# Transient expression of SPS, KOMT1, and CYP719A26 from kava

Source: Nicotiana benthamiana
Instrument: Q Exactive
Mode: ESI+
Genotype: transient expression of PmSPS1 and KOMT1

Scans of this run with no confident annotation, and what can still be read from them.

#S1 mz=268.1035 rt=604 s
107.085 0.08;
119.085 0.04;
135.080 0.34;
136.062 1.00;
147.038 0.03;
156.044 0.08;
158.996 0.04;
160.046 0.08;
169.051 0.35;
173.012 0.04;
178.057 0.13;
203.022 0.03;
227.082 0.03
Tentatively Adenosine, Nc1ncnc2c1ncn2C1OC(CO)C(O)C1O or a related isomer (C10H13N5O4, [M+H]+).
Peak formulas, by exact mass: m/z 136.062 C5H6N5+ | m/z 169.051 C9H5N4+ (CH9NO4 lost)
Possible structures for C10H13N5O4 [M+H]+ (probability): Adenosine, Nc1ncnc2c1ncn2C1OC(CO)C(O)C1O, p=0.26 | 2-(hydroxymethyl)-5-(2-imino-1H-purin-9-yl)oxolane-3,4-diol, N=c1nc2c(c[nH]1)ncn2C1OC(CO)C(O)C1O, p=0.12 | 2-(6-aminopurin-9-yl)-5-methoxyoxolane-3,4-diol, COC1OC(n2cnc3c(N)ncnc32)C(O)C1O, p=0.07 | 2-(6-aminopurin-9-yl)oxane-3,4,5-triol, Nc1ncnc2c1ncn2C1OCC(O)C(O)C1O, p=0.05 | other, p=0.50

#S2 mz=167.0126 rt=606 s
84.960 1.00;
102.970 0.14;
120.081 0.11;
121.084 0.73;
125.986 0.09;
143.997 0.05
Reads as inorganic or metal-containing ion. A better scan would help confirm this.

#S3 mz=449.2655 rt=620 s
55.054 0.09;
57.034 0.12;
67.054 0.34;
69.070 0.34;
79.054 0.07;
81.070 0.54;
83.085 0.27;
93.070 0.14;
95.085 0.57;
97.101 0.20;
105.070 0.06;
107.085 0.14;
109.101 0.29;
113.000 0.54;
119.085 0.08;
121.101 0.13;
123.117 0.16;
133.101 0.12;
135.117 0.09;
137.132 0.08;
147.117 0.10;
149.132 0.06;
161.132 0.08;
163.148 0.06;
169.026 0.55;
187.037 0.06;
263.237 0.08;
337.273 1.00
Tentatively CCCCCC=CCC=CCCCCCCCC(=O)OCC(O)COP(=O)(O)OC or a related isomer (C22H41O7P, [M+H]+). Class: Glycerophospholipids.
Peak formulas, by exact mass: m/z 55.054 C4H7+ | m/z 57.034 C3H5O+ | m/z 67.054 C5H7+ | m/z 69.070 C5H9+ | m/z 79.054 C6H7+ | m/z 81.070 C6H9+ | m/z 83.085 C6H11+ | m/z 93.070 C7H9+ | m/z 95.085 C7H11+ | m/z 97.101 C7H13+ | m/z 105.070 C8H9+ | m/z 107.085 C8H11+ | m/z 109.101 C8H13+ | m/z 113.000 CH6O4P+ | m/z 119.085 C9H11+ | m/z 121.101 C9H13+ | m/z 123.117 C9H15+ | m/z 133.101 C10H13+ | m/z 135.117 C10H15+ | m/z 137.132 C10H17+ | m/z 147.117 C11H15+ | m/z 149.132 C11H17+ | m/z 161.132 C12H17+ | m/z 163.148 C12H19+ | m/z 169.026 C4H10O5P+ | m/z 187.037 C4H12O6P+ | m/z 263.237 C18H31O+ | m/z 337.273 C21H37O3+
Possible structures for C22H41O7P [M+H]+ (probability): CCCCCC=CCC=CCCCCCCCC(=O)OCC(O)COP(=O)(O)OC, p=0.44 | CCCCCC=CCC=CCCCCCCCC(=O)OC(CO)COP(=O)(O)OC (in silico), p=0.05 | other, p=0.51

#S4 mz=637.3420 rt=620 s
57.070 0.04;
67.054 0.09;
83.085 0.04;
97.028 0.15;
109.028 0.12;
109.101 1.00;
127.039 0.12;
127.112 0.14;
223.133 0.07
Tentatively CCC(C)CCCC(=O)OC1C(OC2(CO)OC(COC(C)=O)C(O)C2O)OC(CO)C(O)C1OC(=O)CCCC(C)CC or a related isomer (C30H52O14, [M+H]+). Class: Saccharolipids.
Peak formulas, by exact mass: m/z 57.070 C4H9+ | m/z 67.054 C5H7+ | m/z 83.085 C6H11+ | m/z 97.028 C5H5O2+ | m/z 109.028 C6H5O2+ | m/z 109.101 C8H13+ | m/z 127.039 C6H7O3+ | m/z 127.112 C8H15O+ | m/z 223.133 C13H19O3+

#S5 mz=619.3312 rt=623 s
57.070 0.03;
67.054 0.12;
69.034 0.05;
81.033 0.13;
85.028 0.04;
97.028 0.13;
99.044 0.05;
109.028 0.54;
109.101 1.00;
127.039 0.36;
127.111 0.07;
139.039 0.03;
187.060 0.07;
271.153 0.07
Tentatively CCC(C)CCCC(=O)OC1C(OC2(CO)OC(COC(C)=O)C(O)C2O)OC(CO)C(O)C1OC(=O)CCCC(C)CC or a related isomer (C30H52O14, [M+H-H2O]+).
Peak formulas, by exact mass: m/z 67.054 C5H7+ | m/z 69.034 C4H5O+ | m/z 81.033 C5H5O+ | m/z 85.028 C4H5O2+ | m/z 97.028 C5H5O2+ | m/z 99.044 C5H7O2+ | m/z 109.028 C6H5O2+ | m/z 109.101 C8H13+ | m/z 127.039 C6H7O3+ | m/z 127.111 C8H15O+ | m/z 187.060 C8H11O5+ | m/z 271.153 C14H23O5+

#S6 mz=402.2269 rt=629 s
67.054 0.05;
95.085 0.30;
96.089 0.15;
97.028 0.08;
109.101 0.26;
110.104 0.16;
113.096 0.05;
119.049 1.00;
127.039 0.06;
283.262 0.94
Low-mass fragments fit 127.039 C6H7O3+, 109.101 C8H13+, 97.028 C5H5O2+, 95.085 C7H11+.

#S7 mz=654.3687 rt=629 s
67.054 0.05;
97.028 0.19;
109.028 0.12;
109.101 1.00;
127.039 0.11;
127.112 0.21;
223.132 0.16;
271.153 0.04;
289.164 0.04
Tentatively CCC(C)CCCC(=O)OC1C(OC2(CO)OC(COC(C)=O)C(O)C2O)OC(CO)C(O)C1OC(=O)CCCC(C)CC or a related isomer (C30H52O14, [M+NH4]+). Class: Saccharolipids.
Peak formulas, by exact mass: m/z 67.054 C5H7+ | m/z 97.028 C5H5O2+ | m/z 109.028 C6H5O2+ | m/z 109.101 C8H13+ | m/z 127.039 C6H7O3+ | m/z 127.112 C8H15O+ | m/z 223.132 C13H19O3+
Possible structures for C30H52O14 [M+NH4]+ (probability): CCC(C)CCCC(=O)OC1C(OC2(CO)OC(COC(C)=O)C(O)C2O)OC(CO)C(O)C1OC(=O)CCCC(C)CC, p=0.13 | other, p=0.87

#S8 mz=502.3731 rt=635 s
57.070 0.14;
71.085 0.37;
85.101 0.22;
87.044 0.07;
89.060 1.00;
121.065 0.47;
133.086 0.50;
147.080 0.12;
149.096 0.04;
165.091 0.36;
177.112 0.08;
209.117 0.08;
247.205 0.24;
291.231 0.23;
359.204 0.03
Tentatively CCCCCCCCCc1ccc(OCCOCCOCCOCCOCCOCCO)cc1 or a related isomer (C27H48O7, [M+NH4]+). Class: Benzene and substituted derivatives.
Peak formulas, by exact mass: m/z 57.070 C4H9+ | m/z 71.085 C5H11+ | m/z 85.101 C6H13+ | m/z 87.044 C4H7O2+ | m/z 121.065 C8H9O+ | m/z 147.080 C10H11O+ | m/z 149.096 C10H13O+ | m/z 165.091 C10H13O2+ | m/z 209.117 C12H17O3+ | m/z 247.205 C17H27O+
Possible structures for C27H48O7 [M+NH4]+ (probability): CCCCCCC(C)(C)c1ccc(OCCOCCOCCOCCOCCOCCO)cc1, p=0.21 | CCCCCCCCCc1ccc(OCCOCCOCCOCCOCCOCCO)cc1, p=0.14 | other, p=0.65
